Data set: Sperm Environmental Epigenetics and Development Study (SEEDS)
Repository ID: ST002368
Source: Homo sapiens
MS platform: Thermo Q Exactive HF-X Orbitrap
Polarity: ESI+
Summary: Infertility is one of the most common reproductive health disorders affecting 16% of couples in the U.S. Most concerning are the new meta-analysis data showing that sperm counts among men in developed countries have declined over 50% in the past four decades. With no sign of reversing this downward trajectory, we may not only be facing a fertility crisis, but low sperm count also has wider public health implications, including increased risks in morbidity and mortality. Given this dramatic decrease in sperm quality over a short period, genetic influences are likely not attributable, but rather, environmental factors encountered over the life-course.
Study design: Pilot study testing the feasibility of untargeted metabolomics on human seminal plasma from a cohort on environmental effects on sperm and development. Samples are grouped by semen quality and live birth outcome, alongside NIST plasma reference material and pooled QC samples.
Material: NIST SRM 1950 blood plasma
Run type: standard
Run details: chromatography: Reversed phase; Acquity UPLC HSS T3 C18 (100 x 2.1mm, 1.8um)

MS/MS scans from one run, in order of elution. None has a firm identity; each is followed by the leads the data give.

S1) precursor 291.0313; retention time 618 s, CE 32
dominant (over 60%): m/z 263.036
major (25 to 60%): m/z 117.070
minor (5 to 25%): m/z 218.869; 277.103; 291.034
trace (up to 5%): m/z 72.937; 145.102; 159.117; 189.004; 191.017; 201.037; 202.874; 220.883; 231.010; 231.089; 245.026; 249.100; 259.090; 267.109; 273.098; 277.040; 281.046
Losses from the precursor: CO to 263.036. Fragments with one fitting formula: 117.070 C9H9+. Ranked ion formulas (unconfirmed): C9H12ClN4O3S+, score 0.13. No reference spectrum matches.

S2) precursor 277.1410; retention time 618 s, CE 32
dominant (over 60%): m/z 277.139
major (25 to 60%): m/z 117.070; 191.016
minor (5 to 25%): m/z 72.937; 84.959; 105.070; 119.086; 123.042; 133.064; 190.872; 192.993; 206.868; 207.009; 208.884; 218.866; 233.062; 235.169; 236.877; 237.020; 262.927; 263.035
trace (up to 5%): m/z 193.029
Reads as inorganic or metal-containing ion. A better scan would help confirm this. Estimated probability 0.78. The spectrum may be mixed.

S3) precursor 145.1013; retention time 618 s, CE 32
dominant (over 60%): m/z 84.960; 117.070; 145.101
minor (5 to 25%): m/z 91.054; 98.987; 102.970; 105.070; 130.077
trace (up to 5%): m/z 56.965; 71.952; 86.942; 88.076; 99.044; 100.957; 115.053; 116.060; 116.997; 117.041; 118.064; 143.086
The ion is C11H13+. Possibly formed in the source. The spectrum may be mixed.

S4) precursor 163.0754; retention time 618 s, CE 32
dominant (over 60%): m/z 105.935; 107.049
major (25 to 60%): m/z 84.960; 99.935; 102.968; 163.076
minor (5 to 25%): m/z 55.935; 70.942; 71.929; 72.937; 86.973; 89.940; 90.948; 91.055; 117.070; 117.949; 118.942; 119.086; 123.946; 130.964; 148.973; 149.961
The ion is C10H11O2+. Possibly formed in the source. Some main peaks are unassigned, so the spectrum may be mixed. The spectrum may be mixed.

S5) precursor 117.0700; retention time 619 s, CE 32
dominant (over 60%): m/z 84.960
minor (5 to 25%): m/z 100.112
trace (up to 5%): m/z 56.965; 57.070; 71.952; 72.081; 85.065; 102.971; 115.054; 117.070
The ion is C9H9+. Possibly formed in the source. Some main peaks are unassigned, so the spectrum may be mixed. The spectrum may be mixed.

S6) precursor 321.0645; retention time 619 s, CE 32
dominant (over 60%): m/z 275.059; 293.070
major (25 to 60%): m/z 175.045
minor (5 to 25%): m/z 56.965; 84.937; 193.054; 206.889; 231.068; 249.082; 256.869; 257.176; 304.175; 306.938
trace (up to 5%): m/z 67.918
Reads as calcium adduct ion (CaC14H17O6+). Estimated probability 0.68.

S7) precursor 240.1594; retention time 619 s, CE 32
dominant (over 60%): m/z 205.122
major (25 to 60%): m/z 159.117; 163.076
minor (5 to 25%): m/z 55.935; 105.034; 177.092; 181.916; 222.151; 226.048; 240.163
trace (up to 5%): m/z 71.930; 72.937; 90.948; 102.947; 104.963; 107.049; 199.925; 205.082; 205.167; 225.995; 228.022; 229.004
Likely 2-Hydroxyibuprofen, CC(C(=O)O)c1ccc(CC(C)(C)O)cc1 (C13H18O3, [M+NH4]+). Class: Phenylpropanoic acids. Estimated probability 0.78.
Structure candidates for C13H18O3 [M+NH4]+, most likely first: 2-Hydroxyibuprofen, CC(C(=O)O)c1ccc(CC(C)(C)O)cc1 (78%); none of these (22%)
Peak assignments: 205.122 C13H17O2+ (loss of H2O + NH3); 177.092 C11H13O2+ (loss of C2H9NO); 163.076 C10H11O2+ from *Cc1ccc(C(C)C(=O)O)cc1; 159.117 C12H15+ (loss of CH7NO3); 107.049 C7H7O+; 105.034 C7H5O+

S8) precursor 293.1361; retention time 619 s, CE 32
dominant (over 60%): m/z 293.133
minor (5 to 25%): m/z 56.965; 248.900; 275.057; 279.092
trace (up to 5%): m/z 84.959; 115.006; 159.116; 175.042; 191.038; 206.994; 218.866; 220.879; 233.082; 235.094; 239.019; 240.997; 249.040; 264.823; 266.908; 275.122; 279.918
Reads as inorganic or metal-containing ion. A better scan would help confirm this. Estimated probability 0.78. The spectrum may be mixed.
